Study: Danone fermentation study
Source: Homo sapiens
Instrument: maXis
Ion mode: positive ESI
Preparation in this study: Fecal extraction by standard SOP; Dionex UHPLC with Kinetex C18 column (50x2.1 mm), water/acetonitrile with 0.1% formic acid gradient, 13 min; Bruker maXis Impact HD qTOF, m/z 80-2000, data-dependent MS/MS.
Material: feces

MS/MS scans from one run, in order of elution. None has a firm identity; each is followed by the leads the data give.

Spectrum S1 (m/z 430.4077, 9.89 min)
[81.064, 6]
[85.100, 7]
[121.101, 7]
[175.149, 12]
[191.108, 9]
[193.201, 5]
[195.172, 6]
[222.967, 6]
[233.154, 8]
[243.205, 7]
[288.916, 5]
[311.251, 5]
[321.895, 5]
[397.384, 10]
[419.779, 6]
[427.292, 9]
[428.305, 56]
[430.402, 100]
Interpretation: Fragments with one fitting formula: 121.101 C9H13+, 85.100 C6H13+.

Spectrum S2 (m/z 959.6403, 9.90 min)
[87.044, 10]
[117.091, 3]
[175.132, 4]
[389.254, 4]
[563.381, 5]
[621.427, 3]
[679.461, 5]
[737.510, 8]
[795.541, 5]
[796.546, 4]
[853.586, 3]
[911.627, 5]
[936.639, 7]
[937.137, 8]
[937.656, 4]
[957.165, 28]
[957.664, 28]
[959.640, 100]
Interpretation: Fragments with one fitting formula: 117.091 C6H13O2+, 87.044 C4H7O2+.

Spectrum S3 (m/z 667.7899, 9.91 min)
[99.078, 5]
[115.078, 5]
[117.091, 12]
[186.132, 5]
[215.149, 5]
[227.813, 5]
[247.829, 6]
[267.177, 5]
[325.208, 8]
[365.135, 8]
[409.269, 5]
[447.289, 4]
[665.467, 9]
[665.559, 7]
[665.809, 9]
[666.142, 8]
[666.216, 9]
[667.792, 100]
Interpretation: Reads as inorganic or metal-containing ion. A better scan would help confirm this. Confidence 0.78.

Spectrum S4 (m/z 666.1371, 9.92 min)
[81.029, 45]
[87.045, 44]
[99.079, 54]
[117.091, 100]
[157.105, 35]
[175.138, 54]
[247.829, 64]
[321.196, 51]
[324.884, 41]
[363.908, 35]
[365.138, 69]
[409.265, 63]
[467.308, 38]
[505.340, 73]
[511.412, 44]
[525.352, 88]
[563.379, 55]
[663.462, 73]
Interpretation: Reads as inorganic or metal-containing ion. A better scan would help confirm this. Confidence 0.62.

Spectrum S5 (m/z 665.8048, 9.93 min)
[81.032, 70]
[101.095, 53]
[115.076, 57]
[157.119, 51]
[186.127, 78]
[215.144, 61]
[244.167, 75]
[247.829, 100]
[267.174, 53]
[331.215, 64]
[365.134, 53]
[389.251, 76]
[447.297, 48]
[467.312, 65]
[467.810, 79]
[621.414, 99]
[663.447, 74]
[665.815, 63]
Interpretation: Reads as inorganic or metal-containing ion. A better scan would help confirm this. Confidence 0.54.

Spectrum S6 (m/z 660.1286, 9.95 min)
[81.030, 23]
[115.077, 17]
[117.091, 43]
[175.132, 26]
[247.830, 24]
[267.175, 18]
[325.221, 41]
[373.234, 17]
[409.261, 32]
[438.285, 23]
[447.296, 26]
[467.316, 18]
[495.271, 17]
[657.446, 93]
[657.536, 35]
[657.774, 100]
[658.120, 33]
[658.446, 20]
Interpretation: Fragments with one fitting formula: 117.091 C6H13O2+.

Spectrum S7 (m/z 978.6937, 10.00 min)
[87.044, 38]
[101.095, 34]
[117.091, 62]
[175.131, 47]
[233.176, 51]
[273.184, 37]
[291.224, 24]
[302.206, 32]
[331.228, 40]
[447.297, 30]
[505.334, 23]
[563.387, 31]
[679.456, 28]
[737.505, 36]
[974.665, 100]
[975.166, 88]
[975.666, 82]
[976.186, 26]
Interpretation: Fragments with one fitting formula: 117.091 C6H13O2+, 87.044 C4H7O2+.

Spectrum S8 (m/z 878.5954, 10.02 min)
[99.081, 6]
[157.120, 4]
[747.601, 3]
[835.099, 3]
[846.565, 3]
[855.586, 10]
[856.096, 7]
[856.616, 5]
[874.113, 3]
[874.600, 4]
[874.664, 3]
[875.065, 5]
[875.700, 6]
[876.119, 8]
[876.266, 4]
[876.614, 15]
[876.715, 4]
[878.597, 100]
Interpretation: Neutral losses: CH4O to 846.565. Fragments with one fitting formula: 99.081 C6H11O+.

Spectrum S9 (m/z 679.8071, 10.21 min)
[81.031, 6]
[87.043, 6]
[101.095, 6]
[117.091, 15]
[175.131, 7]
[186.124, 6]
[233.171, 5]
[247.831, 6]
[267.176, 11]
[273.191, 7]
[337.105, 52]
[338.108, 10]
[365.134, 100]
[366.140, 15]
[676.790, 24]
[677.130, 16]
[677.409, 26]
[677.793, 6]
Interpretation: Fragments with one fitting formula: 117.091 C6H13O2+, 87.043 C4H7O2+.

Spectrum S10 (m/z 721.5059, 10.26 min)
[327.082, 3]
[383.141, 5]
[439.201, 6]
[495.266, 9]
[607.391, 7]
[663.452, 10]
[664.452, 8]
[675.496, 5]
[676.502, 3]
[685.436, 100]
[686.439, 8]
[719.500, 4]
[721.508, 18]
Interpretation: Ion formula probably C44H70N2O4P+. Another ion of the same compound would help confirm this. Some main peaks are unassigned, so the spectrum may be mixed.

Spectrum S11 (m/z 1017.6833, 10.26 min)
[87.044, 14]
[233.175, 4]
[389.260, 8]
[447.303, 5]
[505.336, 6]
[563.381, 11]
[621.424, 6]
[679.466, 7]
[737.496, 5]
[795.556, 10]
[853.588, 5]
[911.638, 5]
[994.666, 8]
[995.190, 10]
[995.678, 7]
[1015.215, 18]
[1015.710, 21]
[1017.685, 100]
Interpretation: Fragments with one fitting formula: 87.044 C4H7O2+.

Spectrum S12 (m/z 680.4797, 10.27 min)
[117.090, 17]
[327.078, 15]
[337.103, 18]
[365.136, 50]
[366.138, 13]
[383.139, 23] (C22H24O4P+)
[439.202, 32] (C26H32O4P+)
[447.293, 14]
[495.267, 47] (C30H40O4P+)
[496.268, 20]
[505.332, 13]
[551.328, 40] (C34H48O4P+)
[552.330, 26]
[607.391, 42] (C38H56O4P+)
[608.395, 16]
[663.456, 100] (C42H64O4P+)
[664.458, 39]
[677.414, 17]
Interpretation: [M+NH4]+ of C42H63O4P, probably Tris(2,4-di-tert-butylphenyl)phosphate, CC(C)(C)c1ccc(OP(=O)(Oc2ccc(C(C)(C)C)cc2C(C)(C)C)Oc2ccc(C(C)(C)C)cc2C(C)(C)C)c(C(C)(C)C)c1. Class: Organic phosphoric acids and derivatives. Confidence 0.79.
Chance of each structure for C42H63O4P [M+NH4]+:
Tris(2,4-di-tert-butylphenyl)phosphate, CC(C)(C)c1ccc(OP(=O)(Oc2ccc(C(C)(C)C)cc2C(C)(C)C)Oc2ccc(C(C)(C)C)cc2C(C)(C)C)c(C(C)(C)C)c1 79%
not listed 21%

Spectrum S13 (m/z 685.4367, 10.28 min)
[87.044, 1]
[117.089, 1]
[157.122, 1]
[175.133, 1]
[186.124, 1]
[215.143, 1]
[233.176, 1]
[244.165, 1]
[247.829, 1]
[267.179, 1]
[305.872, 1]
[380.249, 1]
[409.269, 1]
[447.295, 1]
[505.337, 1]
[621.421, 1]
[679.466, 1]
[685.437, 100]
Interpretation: Ion formula probably C42H63NaO4P+. Another ion of the same compound would help confirm this.

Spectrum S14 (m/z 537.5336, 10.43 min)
[281.260, 5]
[281.296, 16] (C18H37N2+)
[282.280, 100] (C18H36NO+)
[283.282, 31]
[299.306, 25] (C18H39N2O+)
[300.304, 6]
[537.537, 48] (C34H69N2O2+ precursor)
Interpretation: [M+H]+ of C34H68N2O2; a weak lead is N-[2-(hexadecanoylamino)ethyl]hexadecanamide, CCCCCCCCCCCCCCCC(=O)NCCNC(=O)CCCCCCCCCCCCCCC or something close to it. A better scan would help confirm this. Confidence 0.70.
Chance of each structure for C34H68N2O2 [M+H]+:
N-[2-(hexadecanoylamino)ethyl]hexadecanamide, CCCCCCCCCCCCCCCC(=O)NCCNC(=O)CCCCCCCCCCCCCCC 70%
not listed 30%

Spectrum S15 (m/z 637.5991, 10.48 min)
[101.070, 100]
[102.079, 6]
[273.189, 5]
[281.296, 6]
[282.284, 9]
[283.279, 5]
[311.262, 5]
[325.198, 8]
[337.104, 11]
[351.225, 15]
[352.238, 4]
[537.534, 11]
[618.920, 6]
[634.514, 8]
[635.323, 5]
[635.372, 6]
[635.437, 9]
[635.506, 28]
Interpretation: Reads as inorganic or metal-containing ion. A better scan would help confirm this. Confidence 0.78.

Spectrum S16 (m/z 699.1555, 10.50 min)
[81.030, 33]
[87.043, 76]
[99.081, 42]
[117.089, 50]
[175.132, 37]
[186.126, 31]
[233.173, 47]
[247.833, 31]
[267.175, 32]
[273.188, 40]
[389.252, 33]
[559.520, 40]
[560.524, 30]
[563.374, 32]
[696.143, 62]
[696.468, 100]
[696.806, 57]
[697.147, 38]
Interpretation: Fragments with one fitting formula: 99.081 C6H11O+, 87.043 C4H7O2+.

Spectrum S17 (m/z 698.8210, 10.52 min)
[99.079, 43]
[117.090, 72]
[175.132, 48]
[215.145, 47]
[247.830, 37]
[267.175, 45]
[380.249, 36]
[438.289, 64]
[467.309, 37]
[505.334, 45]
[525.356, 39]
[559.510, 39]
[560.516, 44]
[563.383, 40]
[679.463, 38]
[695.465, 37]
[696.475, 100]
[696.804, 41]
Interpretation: No confident match or formula.

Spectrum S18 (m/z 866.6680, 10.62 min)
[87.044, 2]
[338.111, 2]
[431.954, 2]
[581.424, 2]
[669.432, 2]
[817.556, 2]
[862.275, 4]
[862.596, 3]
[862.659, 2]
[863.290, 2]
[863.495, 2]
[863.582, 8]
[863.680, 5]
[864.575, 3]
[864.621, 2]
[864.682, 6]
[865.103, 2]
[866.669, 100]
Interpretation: Ion formula probably C48H93NNaO10+. Another ion of the same compound would help confirm this.

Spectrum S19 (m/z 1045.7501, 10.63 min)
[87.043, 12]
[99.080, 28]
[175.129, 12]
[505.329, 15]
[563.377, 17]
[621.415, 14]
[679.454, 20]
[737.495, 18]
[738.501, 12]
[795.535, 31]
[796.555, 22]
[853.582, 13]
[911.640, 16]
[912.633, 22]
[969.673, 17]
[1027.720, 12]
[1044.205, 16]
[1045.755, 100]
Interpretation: Fragments with one fitting formula: 99.080 C6H11O+, 87.043 C4H7O2+.

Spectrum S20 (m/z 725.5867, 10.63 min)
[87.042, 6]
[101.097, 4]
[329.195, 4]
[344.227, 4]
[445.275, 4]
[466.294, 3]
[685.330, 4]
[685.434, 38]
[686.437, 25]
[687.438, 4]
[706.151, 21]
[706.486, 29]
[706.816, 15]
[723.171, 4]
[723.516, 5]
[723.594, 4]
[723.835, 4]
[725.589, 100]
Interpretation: Fragments with one fitting formula: 101.097 C6H13O+.

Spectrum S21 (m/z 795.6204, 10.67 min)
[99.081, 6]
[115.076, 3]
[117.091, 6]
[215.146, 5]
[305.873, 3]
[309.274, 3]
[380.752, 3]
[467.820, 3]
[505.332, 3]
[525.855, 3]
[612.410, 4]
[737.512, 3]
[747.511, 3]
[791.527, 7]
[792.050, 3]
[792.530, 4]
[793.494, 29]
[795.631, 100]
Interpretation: Fragments with one fitting formula: 117.091 C6H13O2+, 99.081 C6H11O+.

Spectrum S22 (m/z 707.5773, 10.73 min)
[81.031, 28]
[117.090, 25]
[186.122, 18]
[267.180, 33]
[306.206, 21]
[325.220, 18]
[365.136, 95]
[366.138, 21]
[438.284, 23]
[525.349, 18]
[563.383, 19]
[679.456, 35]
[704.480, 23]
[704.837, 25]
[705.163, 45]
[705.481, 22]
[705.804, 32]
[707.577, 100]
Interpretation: Not annotated.

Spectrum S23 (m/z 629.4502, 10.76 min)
[95.084, 3] (C7H11+)
[97.102, 3] (C7H13+)
[147.119, 7]
[161.127, 3]
[233.077, 53] (C8H13N2O6+)
[234.098, 4] (C9H16NO6+)
[235.089, 3]
[283.261, 9] (C18H35O2+)
[319.143, 3] (C20H19N2O2+)
[343.218, 6] (C24H27N2+)
[365.160, 3]
[538.331, 3]
[559.518, 4]
[625.825, 3]
[626.452, 4]
[627.316, 3]
[627.500, 5]
[629.450, 100] (C37H61N2O6+ precursor)
Interpretation: Ion formula probably C37H61N2O6+. A better scan would help confirm this. Confidence 0.76.

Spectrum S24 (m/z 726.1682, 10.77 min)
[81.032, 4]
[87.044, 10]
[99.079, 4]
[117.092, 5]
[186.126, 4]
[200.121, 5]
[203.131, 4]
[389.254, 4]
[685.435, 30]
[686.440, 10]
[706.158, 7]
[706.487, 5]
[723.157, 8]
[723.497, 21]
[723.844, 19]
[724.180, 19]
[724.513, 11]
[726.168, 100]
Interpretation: Fragments with one fitting formula: 117.092 C6H13O2+, 87.044 C4H7O2+.

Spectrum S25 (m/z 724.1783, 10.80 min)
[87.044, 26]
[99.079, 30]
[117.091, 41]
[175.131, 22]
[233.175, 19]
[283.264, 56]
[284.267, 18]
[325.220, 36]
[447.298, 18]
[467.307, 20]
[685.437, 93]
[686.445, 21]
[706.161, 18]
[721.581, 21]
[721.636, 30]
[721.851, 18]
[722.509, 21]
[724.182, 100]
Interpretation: Fragments with one fitting formula: 117.091 C6H13O2+, 87.044 C4H7O2+.
